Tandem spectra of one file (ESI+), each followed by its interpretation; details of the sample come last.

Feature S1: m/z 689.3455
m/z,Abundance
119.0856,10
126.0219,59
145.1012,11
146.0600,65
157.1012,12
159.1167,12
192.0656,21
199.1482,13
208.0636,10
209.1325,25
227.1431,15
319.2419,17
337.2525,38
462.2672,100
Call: By mass alone: 159.1167 C12H15+, 157.1012 C12H13+, 145.1012 C11H13+, 119.0856 C9H11+. Retention 2.8 min.

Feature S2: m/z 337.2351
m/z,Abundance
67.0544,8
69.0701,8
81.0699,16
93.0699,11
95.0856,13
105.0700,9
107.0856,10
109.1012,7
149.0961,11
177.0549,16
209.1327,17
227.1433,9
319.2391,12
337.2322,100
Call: By mass alone: 109.1012 C8H13+, 107.0856 C8H11+, 105.0700 C8H9+, 95.0856 C7H11+, 93.0699 C7H9+, 81.0699 C6H9+, 69.0701 C5H9+, 67.0544 C5H7+. Retention 2.8 min.

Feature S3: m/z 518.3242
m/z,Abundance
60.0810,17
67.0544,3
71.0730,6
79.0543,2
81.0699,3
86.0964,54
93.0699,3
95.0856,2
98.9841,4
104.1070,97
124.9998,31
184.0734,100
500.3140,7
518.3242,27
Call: Ion formula probably C24H50NNaO7P+. This ion alone may not settle the call. Confidence 0.84. Retention 2.9 min.
Assigned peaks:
- 60.0810 C3H10N+
- 86.0964 C5H12N+
- 104.1070 C5H14NO+
- 518.3242 C24H50NNaO7P+ (precursor)

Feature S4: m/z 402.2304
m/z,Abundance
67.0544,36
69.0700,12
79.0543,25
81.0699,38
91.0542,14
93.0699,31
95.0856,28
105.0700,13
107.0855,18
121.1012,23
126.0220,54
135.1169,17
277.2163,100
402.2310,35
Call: Tentatively the lipid FA 18:3;O amide of taurine (C20H35NO5S, [M+H]+). Confidence 0.61. Retention 2.9 min.
Assigned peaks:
- 67.0544 C5H7+
- 69.0700 C5H9+
- 79.0543 C6H7+
- 81.0699 C6H9+
- 91.0542 C7H7+
- 93.0699 C7H9+
- 95.0856 C7H11+
- 105.0700 C8H9+
- 107.0855 C8H11+
- 121.1012 C9H13+
- 126.0220 C2H8NO3S+
- 135.1169 C10H15+
- 277.2163 C18H29O2+ (C2H7NO3S lost)
- 402.2310 C20H36NO5S+ (precursor)

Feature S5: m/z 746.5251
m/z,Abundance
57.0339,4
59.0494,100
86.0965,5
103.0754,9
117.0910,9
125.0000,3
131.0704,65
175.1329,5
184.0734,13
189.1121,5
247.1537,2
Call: C36H76NO14+; most likely C36H72O14 as [M+NH4]+. No structure assigned. Likely class: Organooxygen compounds. Confidence 0.81. Retention 2.9 min.
Assigned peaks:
- 59.0494 C3H7O+
- 103.0754 C5H11O2+
- 117.0910 C6H13O2+
- 131.0704 C6H11O3+
- 175.1329 C9H19O3+
- 184.0734 C9H12O4+•
- 189.1121 C9H17O4+
Ranked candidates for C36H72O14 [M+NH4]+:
- CC(O)COC(C)COC(C)COC(C)COC(C)COC(C)COC(C)COC(C)COC(C)COC(C)COC(C)COCCC(=O)O 0.07
- CC(O)COC(C)COC(C)COC(C)COC(C)COC(C)COC(C)COC(C)COC(C)COC(C)COC(C)COC(C)C(=O)O (in silico) 0.05
- none of these 0.88

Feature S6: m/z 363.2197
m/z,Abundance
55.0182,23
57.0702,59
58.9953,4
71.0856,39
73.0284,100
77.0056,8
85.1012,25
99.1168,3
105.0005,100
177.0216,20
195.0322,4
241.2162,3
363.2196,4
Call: Ion formula probably C18H35O5S+. Confidence 0.80. Retention 3.0 min.
Assigned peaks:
- 55.0182 C3H3O+
- 57.0702 C4H9+
- 71.0856 C5H11+
- 73.0284 C3H5O2+
- 77.0056 C2H5OS+
- 85.1012 C6H13+
- 105.0005 C3H5O2S+
- 177.0216 C6H9O4S+ (C12H26O lost)
- 363.2196 C18H35O5S+ (precursor)
Ranked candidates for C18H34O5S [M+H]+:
- CCCCCCCCCCCCOC(=O)CCS(=O)CCC(=O)O (in silico) 0.17
- none of these 0.83

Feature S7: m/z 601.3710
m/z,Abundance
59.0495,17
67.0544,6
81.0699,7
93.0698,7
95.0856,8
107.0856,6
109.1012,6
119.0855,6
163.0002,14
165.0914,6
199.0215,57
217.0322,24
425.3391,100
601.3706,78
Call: C33H54NaO8+; most likely C33H54O8 as [M+Na]+. No structure assigned. Confidence 0.87. Retention 3.0 min.
Assigned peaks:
- 59.0495 C3H7O+
- 67.0544 C5H7+
- 81.0699 C6H9+
- 93.0698 C7H9+
- 95.0856 C7H11+
- 107.0856 C8H11+
- 109.1012 C8H13+
- 119.0855 C9H11+
- 163.0002 C6H4NaO4+
- 165.0914 C10H13O2+
- 199.0215 C6H8NaO6+
- 217.0322 C6H10NaO7+
- 425.3391 C27H46NaO2+ (C6H8O6 lost)
- 601.3706 C33H54NaO8+ (precursor)
Ranked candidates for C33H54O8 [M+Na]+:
- CC(C)CC(=O)CC(C)C1CCC2C3CCC4CC(OC5OC(C(=O)O)C(O)C(O)C5O)CCC4(C)C3CCC12C 0.15
- none of these 0.85

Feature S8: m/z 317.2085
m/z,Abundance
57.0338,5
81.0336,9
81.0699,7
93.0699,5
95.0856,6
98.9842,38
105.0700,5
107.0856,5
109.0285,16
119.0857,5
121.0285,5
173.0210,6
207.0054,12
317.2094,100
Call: C18H30NaO3+; most likely C18H30O3 as [M+Na]+. No structure assigned. This scan alone may not settle the call. Confidence 0.70. Retention 3.0 min.
Assigned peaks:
- 57.0338 C3H5O+
- 81.0336 C5H5O+
- 81.0699 C6H9+
- 93.0699 C7H9+
- 95.0856 C7H11+
- 105.0700 C8H9+
- 107.0856 C8H11+
- 109.0285 C6H5O2+
- 119.0857 C9H11+ (C9H19NaO3 lost)
- 121.0285 C7H5O2+ (C11H25NaO lost)
- 317.2094 C18H30NaO3+ (precursor)

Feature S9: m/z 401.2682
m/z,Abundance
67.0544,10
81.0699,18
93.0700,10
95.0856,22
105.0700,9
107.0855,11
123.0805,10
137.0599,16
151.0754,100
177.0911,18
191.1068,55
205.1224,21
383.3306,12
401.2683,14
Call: Tentatively 11'-carboxy-gamma-tocotrienol, CC(=CCCC1(C)CCc2cc(O)c(C)c(C)c2O1)CCC=C(C)CCC(=O)O (C25H36O4, [M+H]+). Likely class: Prenol lipids. Confidence 0.54. Retention 3.1 min.
Assigned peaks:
- 67.0544 C5H7+
- 81.0699 C6H9+
- 93.0700 C7H9+
- 95.0856 C7H11+
- 105.0700 C8H9+
- 107.0855 C8H11+
- 123.0805 C8H11O+
- 137.0599 C8H9O2+
- 151.0754 C9H11O2+
- 177.0911 C11H13O2+
- 191.1068 C12H15O2+
- 205.1224 C13H17O2+ (C12H20O2 lost)
- 401.2683 C25H37O4+ (precursor)
Ranked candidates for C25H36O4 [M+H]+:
- 11'-carboxy-gamma-tocotrienol, CC(=CCCC1(C)CCc2cc(O)c(C)c(C)c2O1)CCC=C(C)CCC(=O)O 0.54
- none of these 0.46

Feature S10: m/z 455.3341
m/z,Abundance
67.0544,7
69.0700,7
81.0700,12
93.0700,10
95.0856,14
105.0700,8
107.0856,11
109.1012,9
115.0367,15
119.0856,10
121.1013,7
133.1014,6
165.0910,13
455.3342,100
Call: By mass alone: 133.1014 C10H13+, 121.1013 C9H13+, 119.0856 C9H11+, 109.1012 C8H13+, 107.0856 C8H11+, 105.0700 C8H9+, 95.0856 C7H11+, 93.0700 C7H9+, 81.0700 C6H9+, 69.0700 C5H9+, 67.0544 C5H7+. Retention 3.1 min.

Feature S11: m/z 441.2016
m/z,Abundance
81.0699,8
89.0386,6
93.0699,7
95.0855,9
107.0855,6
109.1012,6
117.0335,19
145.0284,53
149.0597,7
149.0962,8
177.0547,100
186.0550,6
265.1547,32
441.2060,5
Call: [M+H]+ of C24H28N2O6, probably Diferuloyl putrescine, COc1cc(C=CC(=O)NCCCCNC(=O)C=Cc2ccc(O)c(OC)c2)ccc1O. Likely class: Cinnamic acids and derivatives. Confidence 0.82. Retention 3.1 min.
Assigned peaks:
- 81.0699 C6H9+
- 89.0386 C7H5+
- 93.0699 C7H9+
- 95.0855 C7H11+
- 107.0855 C8H11+
- 109.1012 C8H13+
- 117.0335 C8H5O+
- 145.0284 C9H5O2+
- 149.0597 C9H9O2+
- 149.0962 C10H13O+
- 177.0547 C10H9O3+ feruloyl acylium
- 186.0550 C11H8NO2+
- 265.1547 C14H21N2O3+ (C10H8O3 lost)
- 441.2060 C24H29N2O6+ (precursor)
Ranked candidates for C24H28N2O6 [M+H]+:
- Diferuloyl putrescine, COc1cc(C=CC(=O)NCCCCNC(=O)C=Cc2ccc(O)c(OC)c2)ccc1O 0.82
- none of these 0.18

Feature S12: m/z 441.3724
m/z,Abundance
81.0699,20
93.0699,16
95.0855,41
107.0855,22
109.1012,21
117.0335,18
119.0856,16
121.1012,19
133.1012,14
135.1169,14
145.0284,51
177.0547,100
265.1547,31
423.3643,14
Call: The ion is C30H49O2+. Likely class: Prenol lipids. Confidence 1.00. Retention 3.1 min.
Assigned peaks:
- 81.0699 C6H9+
- 93.0699 C7H9+
- 95.0855 C7H11+
- 107.0855 C8H11+
- 109.1012 C8H13+
- 117.0335 C8H5O+
- 119.0856 C9H11+
- 121.1012 C9H13+
- 133.1012 C10H13+
- 135.1169 C10H15+
- 145.0284 C9H5O2+

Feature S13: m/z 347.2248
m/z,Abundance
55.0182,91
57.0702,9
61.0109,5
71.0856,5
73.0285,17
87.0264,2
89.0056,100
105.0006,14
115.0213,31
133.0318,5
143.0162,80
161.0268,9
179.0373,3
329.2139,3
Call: [M+H]+ of C18H34O4S; a weak lead is 3-(3-dodecoxy-3-oxopropyl)sulfanylpropanoic acid, CCCCCCCCCCCCOC(=O)CCSCCC(=O)O or something close to it. Likely class: Carboxylic acids and derivatives. Confidence 0.66. Retention 3.2 min.
Assigned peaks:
- 55.0182 C3H3O+
- 57.0702 C4H9+
- 61.0109 C2H5S+
- 71.0856 C5H11+
- 73.0285 C3H5O2+
- 89.0056 C3H5OS+
- 105.0006 C3H5O2S+
- 115.0213 C5H7OS+
- 133.0318 C5H9O2S+
- 143.0162 C6H7O2S+
- 161.0268 C6H9O3S+ (C12H26O lost)
Ranked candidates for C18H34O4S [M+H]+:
- 3-(3-dodecoxy-3-oxopropyl)sulfanylpropanoic acid, CCCCCCCCCCCCOC(=O)CCSCCC(=O)O 0.66
- none of these 0.34

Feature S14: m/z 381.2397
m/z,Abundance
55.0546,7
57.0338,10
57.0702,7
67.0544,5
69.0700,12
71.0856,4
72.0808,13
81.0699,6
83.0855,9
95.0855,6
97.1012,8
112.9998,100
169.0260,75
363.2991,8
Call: Ion formula probably C18H38O6P+. This ion alone may not settle the call. Confidence 0.62. Retention 3.2 min.
Assigned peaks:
- 55.0546 C4H7+
- 57.0338 C3H5O+
- 57.0702 C4H9+
- 67.0544 C5H7+
- 69.0700 C5H9+
- 71.0856 C5H11+
- 81.0699 C6H9+
- 83.0855 C6H11+
- 95.0855 C7H11+
- 97.1012 C7H13+
- 112.9998 CH6O4P+
- 169.0260 C4H10O5P+

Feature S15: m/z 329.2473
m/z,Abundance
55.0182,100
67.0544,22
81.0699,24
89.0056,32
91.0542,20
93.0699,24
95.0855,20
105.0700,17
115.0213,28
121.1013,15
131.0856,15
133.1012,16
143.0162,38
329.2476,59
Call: By mass alone: 133.1012 C10H13+, 131.0856 C10H11+, 121.1013 C9H13+, 105.0700 C8H9+, 95.0855 C7H11+, 93.0699 C7H9+, 91.0542 C7H7+, 81.0699 C6H9+, 67.0544 C5H7+, 55.0182 C3H3O+. Commonly read as 91.0542 (benzyl or tropylium), though other structures fit. Retention 3.2 min.

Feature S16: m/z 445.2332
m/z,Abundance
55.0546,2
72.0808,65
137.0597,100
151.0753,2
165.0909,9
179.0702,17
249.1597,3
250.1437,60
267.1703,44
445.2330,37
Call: Tentatively JBIR-94, COc1cc(CCC(=O)NCCCCNC(=O)CCc2ccc(O)c(OC)c2)ccc1O (C24H32N2O6, [M+H]+). Likely class: Phenols. Confidence 0.69. Retention 3.2 min.
Assigned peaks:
- 72.0808 C4H10N+
- 137.0597 C8H9O2+
- 165.0909 C10H13O2+
- 179.0702 C10H11O3+
- 250.1437 C14H20NO3+ (C10H13NO3 lost)
- 267.1703 C14H23N2O3+ (C10H10O3 lost)
- 445.2330 C24H33N2O6+ (precursor)
Ranked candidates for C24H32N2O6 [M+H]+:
- JBIR-94, COc1cc(CCC(=O)NCCCCNC(=O)CCc2ccc(O)c(OC)c2)ccc1O 0.69
- none of these 0.31

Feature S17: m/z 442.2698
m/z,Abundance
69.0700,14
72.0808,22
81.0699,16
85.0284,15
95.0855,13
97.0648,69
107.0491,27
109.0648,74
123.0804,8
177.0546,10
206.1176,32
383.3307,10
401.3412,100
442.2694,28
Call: Ion formula probably C25H36N3O4+. Confidence 0.54. Retention 3.2 min.
Assigned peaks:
- 69.0700 C5H9+
- 72.0808 C4H10N+
- 81.0699 C6H9+
- 85.0284 C4H5O2+
- 95.0855 C7H11+
- 97.0648 C6H9O+
- 107.0491 C7H7O+
- 109.0648 C7H9O+
- 123.0804 C8H11O+
- 177.0546 C10H9O3+
- 206.1176 C12H16NO2+
- 442.2694 C25H36N3O4+ (precursor)
Ranked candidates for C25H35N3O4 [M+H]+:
- NCCCCN(CCCNC(=O)CCc1ccc(O)cc1)C(=O)CCc1ccc(O)cc1 (in silico) 0.08
- O=C(CCc1ccc(O)cc1)NCCCCNCCCNC(=O)CCc1ccc(O)cc1 (in silico) 0.05
- none of these 0.87

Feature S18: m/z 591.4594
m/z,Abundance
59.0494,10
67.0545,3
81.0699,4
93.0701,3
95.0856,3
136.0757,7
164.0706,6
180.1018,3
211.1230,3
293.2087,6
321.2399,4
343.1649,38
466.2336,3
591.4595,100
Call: Ion formula probably C34H64NaO6+. This ion alone may not settle the call. Retention 3.2 min.

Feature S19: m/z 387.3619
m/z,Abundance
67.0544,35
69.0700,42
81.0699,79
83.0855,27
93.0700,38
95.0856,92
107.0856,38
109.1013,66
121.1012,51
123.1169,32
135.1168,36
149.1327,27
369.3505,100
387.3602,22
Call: Neutral losses: H2O to 369.3505. By mass alone: 149.1327 C11H17+, 135.1168 C10H15+, 123.1169 C9H15+, 121.1012 C9H13+, 109.1013 C8H13+, 107.0856 C8H11+, 95.0856 C7H11+, 93.0700 C7H9+, 83.0855 C6H11+, 81.0699 C6H9+, 69.0700 C5H9+, 67.0544 C5H7+. Retention 3.3 min.

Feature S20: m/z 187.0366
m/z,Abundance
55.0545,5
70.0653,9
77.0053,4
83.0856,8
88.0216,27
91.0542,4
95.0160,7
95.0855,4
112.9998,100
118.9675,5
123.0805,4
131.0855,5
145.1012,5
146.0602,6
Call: Ion formula probably C4H12O6P+. Confidence 0.62. Retention 3.4 min.
Assigned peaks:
- 55.0545 C4H7+ (H5O6P lost)
- 112.9998 CH6O4P+ (C3H6O2 lost)
Ranked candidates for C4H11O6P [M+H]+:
- 2,3-dihydroxypropyl methyl hydrogen phosphate, COP(=O)(O)OCC(O)CO 0.08
- 1,3-dihydroxypropan-2-yl methyl hydrogen phosphate, COP(=O)(O)OC(CO)CO 0.04
- none of these 0.88

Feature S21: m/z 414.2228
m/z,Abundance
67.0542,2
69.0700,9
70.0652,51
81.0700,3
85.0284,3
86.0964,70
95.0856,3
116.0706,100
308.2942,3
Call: C19H32N3O7+; most likely C19H31N3O7 as [M+H]+. No structure assigned. Confidence 0.74. Retention 3.4 min.
Assigned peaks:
- 69.0700 C5H9+
- 70.0652 C4H8N+
- 86.0964 C5H12N+
- 116.0706 C5H10NO2+

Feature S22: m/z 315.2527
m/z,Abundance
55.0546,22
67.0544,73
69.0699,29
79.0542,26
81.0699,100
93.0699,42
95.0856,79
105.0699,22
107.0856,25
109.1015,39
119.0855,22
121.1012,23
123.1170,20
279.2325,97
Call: Tentatively the lipid FA 18:1;O2 (C18H34O4, [M+H]+). Confidence 0.54. Retention 3.5 min.
Assigned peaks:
- 55.0546 C4H7+
- 67.0544 C5H7+
- 69.0699 C5H9+
- 79.0542 C6H7+
- 81.0699 C6H9+
- 93.0699 C7H9+
- 95.0856 C7H11+
- 105.0699 C8H9+
- 107.0856 C8H11+
- 109.1015 C8H13+
- 119.0855 C9H11+ (C9H24O4 lost)
- 121.1012 C9H13+ (C9H22O4 lost)
- 123.1170 C9H15+ (C9H20O4 lost)
- 279.2325 C18H31O2+ (2 H2O lost)

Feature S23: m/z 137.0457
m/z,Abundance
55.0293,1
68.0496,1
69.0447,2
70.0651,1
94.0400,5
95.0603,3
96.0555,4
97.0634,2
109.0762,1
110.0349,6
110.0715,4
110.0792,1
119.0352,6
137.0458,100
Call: Tentatively Hypoxanthine, Oc1ncnc2nc[nH]c12 (C5H4N4O, [M+H]+). Likely class: Imidazopyrimidines. Confidence 0.66. Retention 4.1 min.
Assigned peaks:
- 55.0293 C2H3N2+ (C3H2N2O lost)
- 69.0447 C3H5N2+ (C2N2O lost)
- 94.0400 C4H4N3+ (HNCO lost)
- 110.0349 C4H4N3O+ (HCN lost)
- 119.0352 C5H3N4+ (H2O lost)
- 137.0458 C5H5N4O+ (precursor)
Ranked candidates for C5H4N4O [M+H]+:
- Hypoxanthine, Oc1ncnc2nc[nH]c12 0.66
- Allopurinol, Oc1ncnc2n[nH]cc12 0.05
- none of these 0.29

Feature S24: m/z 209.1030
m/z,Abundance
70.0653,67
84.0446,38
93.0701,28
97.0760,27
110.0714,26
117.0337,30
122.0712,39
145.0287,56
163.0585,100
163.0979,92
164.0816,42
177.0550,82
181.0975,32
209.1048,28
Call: The ion is C9H13N4O2+. Confidence 0.90. Retention 4.3 min.
Assigned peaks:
- 70.0653 C4H8N+ (C5H5N3O2 lost)
- 84.0446 C4H6NO+ (C5H7N3O lost)
- 93.0701 C7H9+ (C2H4N4O2 lost)
- 97.0760 C5H9N2+ (C4H4N2O2 lost)
- 110.0714 C5H8N3+ (C4H5NO2 lost)
- 122.0712 C6H8N3+ (C3H5NO2 lost)
- 163.0979 C8H11N4+ (CH2O2 lost)
- 164.0816 C8H10N3O+ (CH3NO lost)
- 209.1048 C9H13N4O2+ (precursor)
Ranked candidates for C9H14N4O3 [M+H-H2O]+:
- Carnosine, NCCC(=O)NC(Cc1cnc[nH]1)C(=O)O 0.30
- none of these 0.70

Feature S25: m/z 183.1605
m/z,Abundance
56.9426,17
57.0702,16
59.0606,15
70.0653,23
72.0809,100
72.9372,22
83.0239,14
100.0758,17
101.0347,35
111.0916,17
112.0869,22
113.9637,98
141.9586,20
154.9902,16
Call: Ion formula probably C9H19N4+. Retention 4.5 min.

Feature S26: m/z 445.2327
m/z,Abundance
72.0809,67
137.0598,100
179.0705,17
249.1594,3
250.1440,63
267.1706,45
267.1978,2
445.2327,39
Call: Tentatively JBIR-94, COc1cc(CCC(=O)NCCCCNC(=O)CCc2ccc(O)c(OC)c2)ccc1O (C24H32N2O6, [M+H]+). Likely class: Phenols. Confidence 0.69. Retention 4.5 min.
Assigned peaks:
- 72.0809 C4H10N+
- 137.0598 C8H9O2+
- 179.0705 C10H11O3+
- 250.1440 C14H20NO3+ (C10H13NO3 lost)
- 267.1706 C14H23N2O3+ (C10H10O3 lost)
- 445.2327 C24H33N2O6+ (precursor)
Ranked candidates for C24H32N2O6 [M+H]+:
- JBIR-94, COc1cc(CCC(=O)NCCCCNC(=O)CCc2ccc(O)c(OC)c2)ccc1O 0.69
- none of these 0.31

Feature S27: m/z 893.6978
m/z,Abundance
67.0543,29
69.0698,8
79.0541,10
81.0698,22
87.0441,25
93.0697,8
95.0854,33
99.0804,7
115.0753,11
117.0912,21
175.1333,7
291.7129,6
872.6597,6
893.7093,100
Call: By mass alone: 117.0912 C6H13O2+, 115.0753 C6H11O2+, 99.0804 C6H11O+, 95.0854 C7H11+, 93.0697 C7H9+, 87.0441 C4H7O2+, 81.0698 C6H9+, 79.0541 C6H7+, 69.0698 C5H9+, 67.0543 C5H7+. Retention 4.6 min.

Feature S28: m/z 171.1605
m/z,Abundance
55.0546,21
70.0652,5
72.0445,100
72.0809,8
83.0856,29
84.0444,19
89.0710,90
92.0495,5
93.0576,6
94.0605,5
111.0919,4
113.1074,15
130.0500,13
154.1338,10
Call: The ion is C8H19N4+. This ion alone may not settle the call. Retention 4.6 min.

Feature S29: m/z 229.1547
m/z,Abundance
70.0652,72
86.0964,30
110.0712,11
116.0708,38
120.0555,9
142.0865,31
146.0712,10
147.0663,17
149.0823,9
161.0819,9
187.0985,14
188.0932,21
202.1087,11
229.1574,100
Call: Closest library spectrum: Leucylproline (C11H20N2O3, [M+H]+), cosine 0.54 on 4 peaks; too weak to name it. Tentative formulas, best first: C11H21N2O3+ (48% of fragment height). By mass alone: 142.0865 C7H12NO2+, 116.0708 C5H10NO2+, 86.0964 C5H12N+, 70.0652 C4H8N+. Commonly read as 86.0964 (leucine or isoleucine immonium), 70.0652 (proline immonium), though other structures fit. Retention 5.1 min.

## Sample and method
Source: Mus musculus
Mass spectrometer: Q Exactive
Study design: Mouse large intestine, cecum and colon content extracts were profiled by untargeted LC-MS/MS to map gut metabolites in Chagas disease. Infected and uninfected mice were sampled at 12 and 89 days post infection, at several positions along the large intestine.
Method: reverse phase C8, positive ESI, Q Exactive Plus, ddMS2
Treatment: uninfected control
Material: colon contents
Time: 89 days post infection
Study: Mice GIMap Large-Intestine Positive
